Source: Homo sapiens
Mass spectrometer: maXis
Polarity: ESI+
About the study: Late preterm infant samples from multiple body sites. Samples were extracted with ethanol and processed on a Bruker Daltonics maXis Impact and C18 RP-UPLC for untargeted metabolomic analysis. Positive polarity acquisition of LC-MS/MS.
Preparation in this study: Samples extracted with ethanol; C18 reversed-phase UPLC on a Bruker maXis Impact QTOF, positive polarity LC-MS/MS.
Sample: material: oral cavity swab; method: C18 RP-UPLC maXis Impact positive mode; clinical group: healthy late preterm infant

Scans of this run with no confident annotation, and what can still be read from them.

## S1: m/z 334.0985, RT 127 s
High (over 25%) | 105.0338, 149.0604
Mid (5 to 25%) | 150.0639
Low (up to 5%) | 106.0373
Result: Unassigned.

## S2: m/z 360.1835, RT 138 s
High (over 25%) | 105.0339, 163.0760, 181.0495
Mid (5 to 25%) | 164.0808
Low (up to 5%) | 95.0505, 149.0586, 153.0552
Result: [M+NH4]+ of C20H22O5; best candidate, uncertain: Di(propylene glycol) dibenzoate, CC(COCC(C)OC(=O)c1ccccc1)OC(=O)c1ccccc1. Likely class: Benzene and substituted derivatives. Estimated probability 0.61.
Fragment ions: m/z 181.0495 C9H9O4+; m/z 163.0760 C10H11O2+; m/z 149.0586 C9H9O2+; m/z 105.0339 C7H5O+
Ranked candidates for C20H22O5 [M+NH4]+: Di(propylene glycol) dibenzoate, CC(COCC(C)OC(=O)c1ccccc1)OC(=O)c1ccccc1 (0.61); 2-(2-benzoyloxypropoxy)propyl benzoate, CC(COC(=O)c1ccccc1)OCC(C)OC(=O)c1ccccc1 (0.14); 2-(1-benzoyloxypropan-2-yloxy)propyl benzoate, CC(COC(=O)c1ccccc1)OC(C)COC(=O)c1ccccc1 (0.06); 3-(3-benzoyloxypropoxy)propyl benzoate, O=C(OCCCOCCCOC(=O)c1ccccc1)c1ccccc1 (0.04); other (0.15)

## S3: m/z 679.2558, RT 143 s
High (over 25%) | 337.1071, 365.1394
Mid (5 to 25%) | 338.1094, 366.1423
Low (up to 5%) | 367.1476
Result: Formula candidates: C33H43O15+, score 0.21.

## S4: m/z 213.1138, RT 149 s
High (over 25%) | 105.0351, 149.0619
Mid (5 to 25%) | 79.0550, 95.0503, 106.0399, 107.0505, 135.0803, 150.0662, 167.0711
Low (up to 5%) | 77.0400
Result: Ion C11H17O4+, likely [M+H]+ of C11H16O4; structure open. This scan alone may not settle the call. Estimated probability 0.80.
Fragment ions: m/z 167.0711 C9H11O3+ (C2H6O lost); m/z 135.0803 C9H11O+ (C2H6O3 lost); m/z 107.0505 C7H7O+; m/z 105.0351 C7H5O+; m/z 95.0503 C6H7O+; m/z 79.0550 C6H7+; m/z 77.0400 C6H5+
Ranked candidates for C11H16O4 [M+H]+: 4-(3-hydroxypropyl)-2,6-dimethoxyphenol, COc1cc(CCCO)cc(OC)c1O (0.10); 2-[2-hydroxyethoxy(phenyl)methoxy]ethanol, OCCOC(OCCO)c1ccccc1 (0.03); other (0.87)

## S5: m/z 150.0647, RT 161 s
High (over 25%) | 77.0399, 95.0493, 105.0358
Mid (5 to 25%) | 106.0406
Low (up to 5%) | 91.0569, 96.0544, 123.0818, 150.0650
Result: The ion is C9H9O2+. What was isolated is the M+1 isotope of that ion.

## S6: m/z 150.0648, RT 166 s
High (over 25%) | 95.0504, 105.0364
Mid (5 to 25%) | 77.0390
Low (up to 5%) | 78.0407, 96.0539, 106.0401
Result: Tentative composition C7H8N3O+. This scan alone may not settle the call. Much of the strong signal is not assigned to this ion.

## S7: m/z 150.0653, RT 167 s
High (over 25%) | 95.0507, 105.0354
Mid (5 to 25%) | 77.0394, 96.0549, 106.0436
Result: Tentative composition C7H8N3O+. This scan alone may not settle the call. Much of the strong signal is not assigned to this ion.

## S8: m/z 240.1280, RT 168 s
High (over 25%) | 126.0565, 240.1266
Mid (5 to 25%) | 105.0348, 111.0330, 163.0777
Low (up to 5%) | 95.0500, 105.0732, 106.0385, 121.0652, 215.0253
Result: Formula candidates: C9H22NO4S+, score 0.17.

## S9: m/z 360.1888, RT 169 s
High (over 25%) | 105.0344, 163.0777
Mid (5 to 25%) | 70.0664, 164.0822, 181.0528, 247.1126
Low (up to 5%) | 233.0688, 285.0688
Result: Tentative composition C19H26N3O4+. This scan alone may not settle the call.

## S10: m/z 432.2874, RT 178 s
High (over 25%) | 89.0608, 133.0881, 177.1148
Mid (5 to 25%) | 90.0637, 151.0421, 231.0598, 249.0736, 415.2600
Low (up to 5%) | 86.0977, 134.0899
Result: Tentative composition C24H38N3O4+. This scan alone may not settle the call. Estimated probability 0.75.
Fragment ions: m/z 415.2600 C24H35N2O4+ (NH3 lost); m/z 86.0977 C5H12N+

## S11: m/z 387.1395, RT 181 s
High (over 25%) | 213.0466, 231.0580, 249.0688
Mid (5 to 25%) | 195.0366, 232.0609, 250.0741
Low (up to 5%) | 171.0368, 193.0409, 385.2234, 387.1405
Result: Likely metal adduct ion. Estimated probability 0.60.

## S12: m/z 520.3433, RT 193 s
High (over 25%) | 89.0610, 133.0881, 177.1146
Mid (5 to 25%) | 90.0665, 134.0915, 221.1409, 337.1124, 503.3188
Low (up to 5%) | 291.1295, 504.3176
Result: Losses from the precursor: NH3 to 503.3188. Small ions: 89.0610 C4H9O2+.

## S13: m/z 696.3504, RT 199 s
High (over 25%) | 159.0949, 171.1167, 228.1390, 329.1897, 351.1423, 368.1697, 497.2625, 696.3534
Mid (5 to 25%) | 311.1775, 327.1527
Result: Formula candidates: C35H55NO11P+, score 0.44.

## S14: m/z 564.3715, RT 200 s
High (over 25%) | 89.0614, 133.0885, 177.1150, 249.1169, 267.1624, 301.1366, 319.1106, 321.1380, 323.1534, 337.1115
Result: Small ions: 89.0614 C4H9O2+.

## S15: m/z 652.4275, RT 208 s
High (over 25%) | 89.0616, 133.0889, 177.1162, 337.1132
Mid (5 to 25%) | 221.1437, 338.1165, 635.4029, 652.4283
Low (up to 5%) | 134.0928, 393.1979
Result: Losses from the precursor: NH3 to 635.4029. Small ions: 89.0616 C4H9O2+.

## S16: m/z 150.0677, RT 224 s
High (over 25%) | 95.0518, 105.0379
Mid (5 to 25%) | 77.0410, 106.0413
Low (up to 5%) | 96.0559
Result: Tentative composition C7H8N3O+. This scan alone may not settle the call. Much of the strong signal is not assigned to this ion.

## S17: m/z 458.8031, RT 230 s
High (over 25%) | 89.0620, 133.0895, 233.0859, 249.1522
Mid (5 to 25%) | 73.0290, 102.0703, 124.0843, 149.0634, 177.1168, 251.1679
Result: Small ions: 73.0290 C3H5O2+.

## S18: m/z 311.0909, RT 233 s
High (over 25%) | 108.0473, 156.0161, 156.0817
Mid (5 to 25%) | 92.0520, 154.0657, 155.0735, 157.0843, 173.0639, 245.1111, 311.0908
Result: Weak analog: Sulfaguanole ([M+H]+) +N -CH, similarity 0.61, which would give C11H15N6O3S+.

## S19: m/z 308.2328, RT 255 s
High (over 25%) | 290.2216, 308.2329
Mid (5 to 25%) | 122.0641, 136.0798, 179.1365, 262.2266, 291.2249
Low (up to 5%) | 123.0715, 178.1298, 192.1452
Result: Losses from the precursor: H2O to 290.2216, CH2O2 to 262.2266. Formula candidates: C17H30N3O2+, score 0.60. Top candidate: [M+H]+ of C17H29N3O2. Under C17H30N3O2+: fragment formulas: 290.2216 C17H28N3O+, 262.2266 C16H28N3+.

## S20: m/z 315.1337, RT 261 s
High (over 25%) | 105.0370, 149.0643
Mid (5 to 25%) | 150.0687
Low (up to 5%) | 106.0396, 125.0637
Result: Tentative composition C17H19N2O4+. This scan alone may not settle the call. Much of the strong signal is not assigned to this ion.

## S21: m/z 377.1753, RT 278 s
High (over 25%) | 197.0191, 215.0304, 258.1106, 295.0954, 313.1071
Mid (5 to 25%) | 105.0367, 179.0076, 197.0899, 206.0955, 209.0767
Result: Formula candidates: C16H29N2O6S+, score 0.13.

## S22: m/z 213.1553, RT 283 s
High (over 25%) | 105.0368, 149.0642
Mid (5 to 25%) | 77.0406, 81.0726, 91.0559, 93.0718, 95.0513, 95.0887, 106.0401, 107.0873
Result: No confident match or formula.

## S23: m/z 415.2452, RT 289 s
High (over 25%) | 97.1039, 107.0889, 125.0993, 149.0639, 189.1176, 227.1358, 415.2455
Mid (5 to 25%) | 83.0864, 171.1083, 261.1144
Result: Small ions: 83.0864 C6H11+.

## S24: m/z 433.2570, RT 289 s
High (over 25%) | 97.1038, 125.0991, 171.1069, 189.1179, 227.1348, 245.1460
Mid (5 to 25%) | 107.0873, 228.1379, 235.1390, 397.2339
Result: Losses from the precursor: 2 H2O to 397.2339. Small ions: 107.0873 C8H11+.

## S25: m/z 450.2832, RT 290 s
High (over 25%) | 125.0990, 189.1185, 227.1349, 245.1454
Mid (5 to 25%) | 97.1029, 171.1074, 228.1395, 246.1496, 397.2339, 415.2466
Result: Losses from the precursor: H2O + NH3 to 415.2466. Small ions: 97.1029 C7H13+.

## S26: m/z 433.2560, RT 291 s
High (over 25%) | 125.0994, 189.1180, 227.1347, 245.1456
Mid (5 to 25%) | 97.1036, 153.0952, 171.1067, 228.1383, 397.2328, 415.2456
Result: Losses from the precursor: H2O to 415.2456, 2 H2O to 397.2328.

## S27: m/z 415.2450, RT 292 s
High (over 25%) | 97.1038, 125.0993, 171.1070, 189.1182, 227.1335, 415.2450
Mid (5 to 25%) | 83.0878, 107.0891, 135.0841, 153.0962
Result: Tentative composition C23H36NaO5+. This ion alone may not settle the call. Much of the strong signal is not assigned to this ion.

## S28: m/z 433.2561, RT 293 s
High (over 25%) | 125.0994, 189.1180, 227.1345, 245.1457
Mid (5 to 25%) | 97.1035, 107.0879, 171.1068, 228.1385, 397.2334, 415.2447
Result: Losses from the precursor: H2O to 415.2447, 2 H2O to 397.2334.

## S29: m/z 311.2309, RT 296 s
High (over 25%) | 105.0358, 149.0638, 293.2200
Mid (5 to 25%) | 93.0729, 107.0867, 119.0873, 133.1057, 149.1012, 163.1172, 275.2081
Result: Losses from the precursor: H2O to 293.2200, 2 H2O to 275.2081. Small ions: 107.0867 C8H11+.

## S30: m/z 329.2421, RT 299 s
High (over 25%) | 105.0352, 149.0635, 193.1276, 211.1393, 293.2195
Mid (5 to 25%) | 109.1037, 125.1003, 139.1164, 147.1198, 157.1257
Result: Losses from the precursor: 2 H2O to 293.2195.

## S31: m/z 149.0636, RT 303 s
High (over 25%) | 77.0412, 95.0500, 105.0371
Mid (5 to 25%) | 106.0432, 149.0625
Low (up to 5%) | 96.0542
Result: Formula candidates: C6H13O2S+, score 0.60. Under C6H13O2S+: peaks explained: 105.0371 C4H9OS+, 95.0500 C6H7O+, 77.0412 C3H9S+.

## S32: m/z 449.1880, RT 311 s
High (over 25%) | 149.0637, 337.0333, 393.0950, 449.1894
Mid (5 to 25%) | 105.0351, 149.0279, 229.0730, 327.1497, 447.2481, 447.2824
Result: Unassigned.

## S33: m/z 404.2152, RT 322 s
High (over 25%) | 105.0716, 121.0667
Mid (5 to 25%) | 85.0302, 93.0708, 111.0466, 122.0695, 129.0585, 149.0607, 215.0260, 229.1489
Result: Small ions: 93.0708 C7H9+, 85.0302 C4H5O2+.

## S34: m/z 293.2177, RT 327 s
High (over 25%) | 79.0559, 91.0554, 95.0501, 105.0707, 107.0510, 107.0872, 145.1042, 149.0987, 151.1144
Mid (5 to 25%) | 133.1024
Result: Small ions: 79.0559 C6H7+.
